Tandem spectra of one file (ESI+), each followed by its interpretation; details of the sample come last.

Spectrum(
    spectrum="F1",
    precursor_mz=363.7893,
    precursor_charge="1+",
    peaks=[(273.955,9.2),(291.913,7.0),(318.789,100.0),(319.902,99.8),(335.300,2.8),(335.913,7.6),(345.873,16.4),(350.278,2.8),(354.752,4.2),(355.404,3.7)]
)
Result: Reads as inorganic or metal-containing ion. Elutes at 105.5 min. CE 35.

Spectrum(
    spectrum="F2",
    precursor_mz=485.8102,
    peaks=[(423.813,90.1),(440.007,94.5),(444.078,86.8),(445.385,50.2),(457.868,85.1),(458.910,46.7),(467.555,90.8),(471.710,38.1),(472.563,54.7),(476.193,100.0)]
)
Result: Reads as inorganic or metal-containing ion. Elutes at 105.5 min. CE 35.

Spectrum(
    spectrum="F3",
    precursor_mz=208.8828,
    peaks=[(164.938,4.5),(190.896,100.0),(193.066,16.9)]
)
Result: Reads as inorganic or metal-containing ion. The spectrum may be mixed. Elutes at 105.6 min. CE 35.

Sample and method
Listed for the study as a whole: Petroselinum crispum, blank sample
MS platform: LTQ-FT (Thermo Fisher Scientific)
Sample: cultivar: Paramount; treatment: cultivation shelf grown; organism: Petroselinum crispum
Data set: LC-MS analysis of parsley
